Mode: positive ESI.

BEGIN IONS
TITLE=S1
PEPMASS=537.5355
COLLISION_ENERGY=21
537.535 100 C34H69N2O2+ (precursor)
299.306 49 C18H39N2O+
282.279 46 C18H36NO+
281.295 30 C18H37N2+
192.805 3
79.047 3
129.025 3
352.392 3
193.871 3
360.163 3
408.726 3
END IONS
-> [M+H]+ of C34H68N2O2; probably N-[2-(hexadecanoylamino)ethyl]hexadecanamide, CCCCCCCCCCCCCCCC(=O)NCCNC(=O)CCCCCCCCCCCCCCC or a near isomer. Class: Fatty Acyls. Confidence 0.71. RT 19.7 min.
Candidates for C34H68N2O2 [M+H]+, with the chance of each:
N-[2-(hexadecanoylamino)ethyl]hexadecanamide, CCCCCCCCCCCCCCCC(=O)NCCNC(=O)CCCCCCCCCCCCCCC: 71%
2-hexyl-N-[2-(2-hexyldecanoylamino)ethyl]decanamide, CCCCCCCCC(CCCCCC)C(=O)NCCNC(=O)C(CCCCCC)CCCCCCCC: 4%
something else: 25%

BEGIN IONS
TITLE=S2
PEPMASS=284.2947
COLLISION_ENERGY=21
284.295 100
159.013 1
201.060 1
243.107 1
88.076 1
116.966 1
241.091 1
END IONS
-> Ion formula probably C18H38NO+. A better scan would help confirm this. RT 19.7 min.

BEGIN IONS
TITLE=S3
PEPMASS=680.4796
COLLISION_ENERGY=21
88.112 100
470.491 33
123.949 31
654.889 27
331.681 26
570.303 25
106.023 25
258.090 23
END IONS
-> The ion is C42H67NO4P+. Another ion of the same compound would help confirm this. RT 19.7 min.

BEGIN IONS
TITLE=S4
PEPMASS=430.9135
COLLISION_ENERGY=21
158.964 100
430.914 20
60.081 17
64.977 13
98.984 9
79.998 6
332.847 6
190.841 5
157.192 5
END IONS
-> Likely inorganic or metal-containing ion. A better scan would help confirm this. Confidence 0.78. The spectrum may be mixed. RT 19.7 min.

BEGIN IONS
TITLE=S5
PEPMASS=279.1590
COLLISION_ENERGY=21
149.023 100 C8H5O3+ (loss of C8H18O)
167.034 41 C8H7O4+ (loss of C8H16)
71.086 9 C5H11+
279.158 6 C16H23O4+ (precursor)
57.070 5 C4H9+
END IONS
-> [M+H]+ of C16H22O4; best candidate, uncertain: MEHP, CCCCC(CC)COC(=O)c1ccccc1C(=O)O. Class: Benzene and substituted derivatives. Confidence 0.67. RT 19.7 min.
Candidates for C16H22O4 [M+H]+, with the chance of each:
MEHP, CCCCC(CC)COC(=O)c1ccccc1C(=O)O: 67%
Octyl hydrogen phthalate, CCCCCCCCOC(=O)c1ccccc1C(=O)O: 4%
something else: 29%

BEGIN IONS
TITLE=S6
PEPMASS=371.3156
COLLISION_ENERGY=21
129.055 100 C6H9O3+
147.065 52 C6H11O4+
111.044 50 C6H7O2+
371.315 41 C22H43O4+ (precursor)
355.070 30
259.191 23 C14H27O4+ (loss of C8H16)
133.086 16
101.060 15 C5H9O2+
285.011 15
258.864 15
76.075 13
64.918 13
221.277 12
354.326 12
264.236 11
END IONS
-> Likely Di(2-ethylhexyl) adipate, CCCCC(CC)COC(=O)CCCCC(=O)OCC(CC)CCCC (C22H42O4, [M+H]+). Class: Fatty Acyls. Confidence 0.72. RT 19.7 min.
Candidates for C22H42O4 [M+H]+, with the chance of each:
Di(2-ethylhexyl) adipate, CCCCC(CC)COC(=O)CCCCC(=O)OCC(CC)CCCC: 72%
Dioctyl adipate, CCCCCCCCOC(=O)CCCCC(=O)OCCCCCCCC: 7%
something else: 21%

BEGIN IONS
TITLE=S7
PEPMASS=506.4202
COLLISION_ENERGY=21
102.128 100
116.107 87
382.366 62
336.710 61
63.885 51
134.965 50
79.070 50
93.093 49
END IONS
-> Ion formula probably C31H56NO4+. Some main peaks are unassigned, so the spectrum may be mixed. The spectrum may be mixed. RT 19.7 min.

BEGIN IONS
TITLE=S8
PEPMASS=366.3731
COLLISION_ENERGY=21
366.373 100 C24H48NO+ (precursor)
284.295 8 C18H38NO+ (loss of C6H10)
315.136 1
274.289 1
182.199 1
198.833 1
85.978 1
149.122 1
END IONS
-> Ion formula probably C24H48NO+. Confidence 0.75. RT 19.7 min.
Candidates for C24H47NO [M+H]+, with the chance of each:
N-cyclohexyloctadecanamide, CCCCCCCCCCCCCCCCCC(=O)NC1CCCCC1: 12%
something else: 88%

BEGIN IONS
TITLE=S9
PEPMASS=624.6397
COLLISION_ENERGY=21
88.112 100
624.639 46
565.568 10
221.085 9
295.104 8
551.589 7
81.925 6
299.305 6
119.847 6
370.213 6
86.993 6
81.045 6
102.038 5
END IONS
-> Ranked ion formulas (unconfirmed): C39H82N3O2+, score 0.25. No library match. RT 19.7 min.

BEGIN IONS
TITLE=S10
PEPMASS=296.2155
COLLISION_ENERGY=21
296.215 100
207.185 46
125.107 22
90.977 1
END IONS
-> Ranked ion formulas (unconfirmed): C16H30N3S+, score 0.79. Top candidate: [M+H]+ of C16H29N3S. Under C16H30N3S+: main product ions: 207.185 C13H23N2+, 125.107 C7H13N2+. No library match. RT 19.7 min.

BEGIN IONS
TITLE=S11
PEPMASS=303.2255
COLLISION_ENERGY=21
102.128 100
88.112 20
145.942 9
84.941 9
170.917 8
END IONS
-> No confident formula. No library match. RT 19.8 min.

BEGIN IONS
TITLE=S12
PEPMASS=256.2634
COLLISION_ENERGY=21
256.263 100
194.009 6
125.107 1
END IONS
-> The ion is C16H34NO+. May be an in-source fragment. The spectrum may be mixed. RT 19.8 min.

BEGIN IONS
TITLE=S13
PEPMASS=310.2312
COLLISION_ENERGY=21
310.231 100 C17H32N3S+ (precursor)
207.186 50 C13H23N2+ (loss of C4H9NS)
125.107 24 C7H13N2+ (loss of C10H19NS)
50.034 1
82.976 1
168.121 1
211.123 1
222.775 1
END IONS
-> [M+H]+ of C17H31N3S; best candidate, uncertain: N,N'-dicyclohexylthiomorpholine-4-carboximidamide, C1CCC(N=C(NC2CCCCC2)N2CCSCC2)CC1. A better scan would help confirm this. Confidence 0.52. RT 19.8 min.
Candidates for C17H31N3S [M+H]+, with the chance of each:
N,N'-dicyclohexylthiomorpholine-4-carboximidamide, C1CCC(N=C(NC2CCCCC2)N2CCSCC2)CC1: 52%
something else: 48%

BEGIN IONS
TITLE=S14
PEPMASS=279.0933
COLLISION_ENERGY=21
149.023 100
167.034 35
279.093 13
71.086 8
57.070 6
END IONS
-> No confident formula. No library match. The spectrum may be mixed. RT 19.8 min.

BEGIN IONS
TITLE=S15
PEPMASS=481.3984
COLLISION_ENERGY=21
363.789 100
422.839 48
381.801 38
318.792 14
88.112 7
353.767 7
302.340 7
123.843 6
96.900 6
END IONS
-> Ion formula probably C28H53N2O4+. Another ion of the same compound would help confirm this. Some main peaks are unassigned, so the spectrum may be mixed. RT 19.8 min.

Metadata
Organism: Homo sapiens; human cytomegalovirus
Acquired on: Thermo Orbitrap Exploris 240
This injection: material: cultured primary fibroblast cells; time: 72 hours post infection; strain: primary human foreskin fibroblasts (HFF); treatment: HCMV infection with vehicle (water); method: positive mode, reversed phase C18; chromatography: Reversed phase; Phenomenex Kinetex C18 (100 x 2.1mm,2.6um)
Title: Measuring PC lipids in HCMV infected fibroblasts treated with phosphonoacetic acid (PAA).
